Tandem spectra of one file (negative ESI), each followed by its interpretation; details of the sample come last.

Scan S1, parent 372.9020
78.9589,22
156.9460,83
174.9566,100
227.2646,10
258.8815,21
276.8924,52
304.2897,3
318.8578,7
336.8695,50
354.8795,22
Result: Reads as inorganic or metal-containing ion. Estimated probability 0.80. The spectrum may be mixed. It comes off at 13.2 min. Collision energy 40.

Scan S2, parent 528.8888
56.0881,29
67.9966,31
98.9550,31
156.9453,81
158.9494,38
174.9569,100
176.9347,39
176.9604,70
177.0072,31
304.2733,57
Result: Reads as inorganic or metal-containing ion. Estimated probability 0.80. It comes off at 13.3 min. Collision energy 40.

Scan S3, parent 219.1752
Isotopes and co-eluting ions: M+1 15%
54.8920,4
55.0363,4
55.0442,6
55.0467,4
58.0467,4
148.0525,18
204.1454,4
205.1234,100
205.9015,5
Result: Tentative composition C15H23O-. Much of the strong signal is not assigned to this ion. It comes off at 13.3 min. Collision energy 40.

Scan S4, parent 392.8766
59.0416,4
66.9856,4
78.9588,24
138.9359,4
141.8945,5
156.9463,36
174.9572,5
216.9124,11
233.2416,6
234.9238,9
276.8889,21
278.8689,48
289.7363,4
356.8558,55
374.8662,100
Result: Reads as inorganic or metal-containing ion. Estimated probability 0.80. It comes off at 13.2 min. Collision energy 40.

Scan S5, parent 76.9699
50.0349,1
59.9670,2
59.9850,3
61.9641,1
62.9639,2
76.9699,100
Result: Reads as inorganic or metal-containing ion. Estimated probability 0.80. It comes off at 13.3 min. Collision energy 40.

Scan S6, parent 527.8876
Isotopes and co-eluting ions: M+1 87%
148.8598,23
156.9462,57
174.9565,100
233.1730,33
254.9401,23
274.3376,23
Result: Reads as inorganic or metal-containing ion. Estimated probability 0.65. It comes off at 13.2 min. Collision energy 40.

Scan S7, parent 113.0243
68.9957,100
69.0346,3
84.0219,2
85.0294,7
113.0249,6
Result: C5H5O3-; most likely C5H6O3 as [M-H]-. No structure assigned. Much of the strong signal is not assigned to this ion. The spectrum may be mixed. It comes off at 13.2 min. Collision energy 40.

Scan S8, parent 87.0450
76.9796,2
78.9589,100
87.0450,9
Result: Tentative composition C4H7O2-. Much of the strong signal is not assigned to this ion. The spectrum may be mixed. It comes off at 13.3 min. Collision energy 40.

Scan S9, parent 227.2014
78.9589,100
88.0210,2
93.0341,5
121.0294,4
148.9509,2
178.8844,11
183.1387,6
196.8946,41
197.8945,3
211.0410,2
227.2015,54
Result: Tentative composition C14H27O2-. Much of the strong signal is not assigned to this ion. It comes off at 13.3 min. Collision energy 40.

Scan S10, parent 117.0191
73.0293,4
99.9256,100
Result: Composition C4H5O4-; not identified further. The spectrum may be mixed. It comes off at 13.3 min. Collision energy 40.

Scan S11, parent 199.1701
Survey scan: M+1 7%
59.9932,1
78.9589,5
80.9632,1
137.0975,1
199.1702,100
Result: C12H23O2-; most likely C12H24O2 as [M-H]-. No structure assigned. It comes off at 13.2 min. Collision energy 40.

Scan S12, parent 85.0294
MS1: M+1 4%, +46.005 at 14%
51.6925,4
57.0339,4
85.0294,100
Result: Composition C4H5O2-; not identified further. This scan alone may not settle the call. Estimated probability 0.93. It comes off at 13.3 min. Collision energy 40.
Annotated peaks: 57.0339: C3H5O-; 85.0294: C4H5O2- (precursor)
Ranked candidates for C4H6O2 [M-H]-: 0.28 Methacrylic acid, C=C(C)C(=O)O; 0.04 2-hydroxy-2-methylcyclopropan-1-one, CC1(O)CC1=O; 0.03 Cyclopropane carboxylic acid, O=C(O)C1CC1; 0.65 not listed

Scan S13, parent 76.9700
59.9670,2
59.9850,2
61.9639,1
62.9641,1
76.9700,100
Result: Reads as inorganic or metal-containing ion. Estimated probability 0.80. It comes off at 13.1 min. Collision energy 40.

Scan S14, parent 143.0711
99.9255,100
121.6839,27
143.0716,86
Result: Composition C7H11O3-; not identified further. This scan alone may not settle the call. The spectrum may be mixed. It comes off at 13.4 min. Collision energy 40.

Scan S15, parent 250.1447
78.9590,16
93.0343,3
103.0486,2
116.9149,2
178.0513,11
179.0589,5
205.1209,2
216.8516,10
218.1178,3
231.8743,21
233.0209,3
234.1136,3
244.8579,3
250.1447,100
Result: By mass alone: 93.0343 C6H5O-. The spectrum may be mixed. It comes off at 13.3 min. Collision energy 40.

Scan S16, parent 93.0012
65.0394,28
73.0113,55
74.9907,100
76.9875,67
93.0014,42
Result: Tentative composition C2H5O2S-. This ion alone may not settle the call. The spectrum may be mixed. It comes off at 13.3 min. Collision energy 40.

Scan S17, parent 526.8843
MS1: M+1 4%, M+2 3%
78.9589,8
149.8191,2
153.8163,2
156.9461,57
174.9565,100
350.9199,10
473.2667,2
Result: Reads as inorganic or metal-containing ion. Estimated probability 0.80. It comes off at 13.2 min. Collision energy 40.

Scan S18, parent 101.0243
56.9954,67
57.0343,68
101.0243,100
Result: Composition C4H5O3-; not identified further. This scan alone may not settle the call. Estimated probability 0.98. The spectrum may be mixed. It comes off at 13.3 min. Collision energy 40.
Annotated peaks: 57.0343: C3H5O-; 101.0243: C4H5O3- (precursor)

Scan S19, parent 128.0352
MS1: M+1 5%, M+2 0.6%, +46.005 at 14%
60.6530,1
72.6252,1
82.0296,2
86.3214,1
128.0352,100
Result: Composition C5H6NO3-; not identified further. This scan alone may not settle the call. It comes off at 13.2 min. Collision energy 40.

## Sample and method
Instrument: Thermo Q Exactive HF-X Orbitrap
Run type: pooled QC
Method: data-dependent MS/MS, negative mode
This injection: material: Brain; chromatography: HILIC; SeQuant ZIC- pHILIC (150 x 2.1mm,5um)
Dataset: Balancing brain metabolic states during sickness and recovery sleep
